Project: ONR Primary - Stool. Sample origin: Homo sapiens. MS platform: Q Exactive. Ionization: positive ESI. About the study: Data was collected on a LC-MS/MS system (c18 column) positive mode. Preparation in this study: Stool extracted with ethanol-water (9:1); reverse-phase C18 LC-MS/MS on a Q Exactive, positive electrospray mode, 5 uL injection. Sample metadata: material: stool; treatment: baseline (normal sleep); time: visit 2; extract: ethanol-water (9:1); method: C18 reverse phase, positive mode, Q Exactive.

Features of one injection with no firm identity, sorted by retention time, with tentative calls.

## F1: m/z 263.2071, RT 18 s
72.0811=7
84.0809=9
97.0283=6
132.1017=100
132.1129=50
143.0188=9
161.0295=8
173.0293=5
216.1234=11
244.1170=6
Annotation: Low-mass fragments fit 132.1129 C5H14N3O+, 132.1017 C6H14NO2+, 84.0809 C5H10N+, 72.0811 C4H10N+. Tentative formulas, best first: C11H27N4O3+ (score 0.20, explains 61%).

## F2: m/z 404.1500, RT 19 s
84.0810=4 "C5H10N+"
116.0702=1 "C5H10NO2+"
143.0320=1 "C4H8NaO4+"
201.0735=2 "C7H14NaO5+"
226.0678=8 "C8H13NNaO5+"
243.0845=2 "C9H16NaO6+"
244.0788=16 "C8H15NNaO6+"
303.1035=13
386.1428=13 "C15H25NNaO9+"
404.1527=100 "C15H27NNaO10+ precursor"
Annotation: Ion C15H27NNaO10+, likely [M+Na]+ of C15H27NO10; structure open. Class: Organooxygen compounds. Estimated probability 0.79.
Chance of each structure for C15H27NO10 [M+Na]+: 17% CCC1OC(OC2C(CO)OC(O)C(NC(C)=O)C2O)C(O)C(O)C1O; 4% CC(=O)NC1C(O)OC(CO)C(OC2OC(CO)C(O)C(O)C2C)C1O (in silico); 3% CC(=O)NC1C(O)OC(CO)C(OC2CC(CO)C(O)C(O)C2O)C1O (in silico); 76% other

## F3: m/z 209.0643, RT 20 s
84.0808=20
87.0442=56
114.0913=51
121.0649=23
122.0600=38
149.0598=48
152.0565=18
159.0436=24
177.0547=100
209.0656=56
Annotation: Low-mass fragments fit 121.0649 C8H9O+, 87.0442 C4H7O2+.

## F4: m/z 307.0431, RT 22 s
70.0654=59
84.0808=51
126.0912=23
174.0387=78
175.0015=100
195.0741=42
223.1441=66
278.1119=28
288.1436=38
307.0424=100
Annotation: Mass differences fit C5H8O4 to 175.0015. Low-mass fragments fit 84.0808 C5H10N+, 70.0654 C4H8N+. Commonly read as 84.0808 (lysine or pipecolate immonium), 70.0654 (proline immonium), though other structures fit.

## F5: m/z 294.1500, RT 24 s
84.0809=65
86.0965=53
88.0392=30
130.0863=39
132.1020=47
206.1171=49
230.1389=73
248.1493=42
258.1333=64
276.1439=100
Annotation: Low-mass fragments fit 132.1020 C6H14NO2+, 130.0863 C6H12NO2+, 88.0392 C3H6NO2+, 86.0965 C5H12N+, 84.0809 C5H10N+. Commonly read as 86.0965 (leucine or isoleucine immonium), 84.0809 (lysine or pipecolate immonium), though other structures fit.

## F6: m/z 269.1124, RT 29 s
84.0810=8 "C5H10N+"
114.0549=12 "C5H8NO2+"
136.0617=40
142.0864=10 "C7H12NO2+"
183.1135=10 "C9H15N2O2+"
197.0910=13
211.1077=100 "C10H15N2O3+"
223.1087=8 "C11H15N2O3+"
223.1424=10
269.1129=52 "C12H17N2O5+ precursor"
Annotation: Ion C12H17N2O5+, likely [M+H]+ of C12H16N2O5; structure open. Estimated probability 0.84.

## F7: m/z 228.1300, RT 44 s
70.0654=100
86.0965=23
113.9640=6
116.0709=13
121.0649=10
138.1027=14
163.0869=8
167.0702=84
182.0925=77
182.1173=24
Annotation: Low-mass fragments fit 86.0965 C5H12N+. Commonly read as 86.0965 (leucine or isoleucine immonium), though other structures fit.

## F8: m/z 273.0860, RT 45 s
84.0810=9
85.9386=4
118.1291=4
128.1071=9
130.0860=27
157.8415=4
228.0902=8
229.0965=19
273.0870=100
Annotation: Composition C14H13N2O4+; not identified further. A better scan would help confirm this.

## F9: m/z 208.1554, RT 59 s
87.0439=3
99.0441=2
109.0645=2
149.0601=3
149.1073=100 "C9H13N2+"
162.0548=12
174.9265=3
208.1557=30 "C10H18N5+ precursor"
Annotation: Ion C10H18N5+, likely [M+H]+ of C10H17N5; structure open. Estimated probability 0.82.
Chance of each structure for C10H17N5 [M+H]+: 16% 2-[4-(pyridin-2-ylamino)butyl]guanidine, NC(N)=NCCCCNc1ccccn1; 3% Cc1cc(N)nc(CCCN=C(N)N)c1 (in silico); 81% other

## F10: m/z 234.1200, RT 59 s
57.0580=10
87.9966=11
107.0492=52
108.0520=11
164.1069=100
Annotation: Low-mass fragments fit 164.1069 C10H14NO+, 107.0492 C7H7O+.

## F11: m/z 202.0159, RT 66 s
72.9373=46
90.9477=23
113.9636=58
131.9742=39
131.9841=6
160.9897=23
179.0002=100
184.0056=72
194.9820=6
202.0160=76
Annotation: Probably not a sample metabolite as such: iron adduct ion, FeC6H12NO3+. Estimated probability 0.88.

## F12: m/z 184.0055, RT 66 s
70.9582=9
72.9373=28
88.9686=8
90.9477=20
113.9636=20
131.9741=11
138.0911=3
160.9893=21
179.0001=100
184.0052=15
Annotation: Likely inorganic or metal-containing ion. Estimated probability 0.80.

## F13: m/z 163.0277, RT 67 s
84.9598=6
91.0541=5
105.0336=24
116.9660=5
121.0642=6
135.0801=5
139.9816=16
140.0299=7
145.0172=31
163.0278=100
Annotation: Mass differences fit H2O to 145.0172.

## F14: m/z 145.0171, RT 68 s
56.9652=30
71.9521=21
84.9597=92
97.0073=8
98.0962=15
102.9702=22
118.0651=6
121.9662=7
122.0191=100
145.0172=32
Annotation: Mass differences fit C3H6 to 102.9702.

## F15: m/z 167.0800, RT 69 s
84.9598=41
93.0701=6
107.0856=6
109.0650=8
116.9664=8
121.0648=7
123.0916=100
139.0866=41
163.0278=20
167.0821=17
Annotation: Low-mass fragments fit 139.0866 C7H11N2O+, 123.0916 C7H11N2+, 121.0648 C8H9O+, 109.0650 C7H9O+, 93.0701 C7H9+.
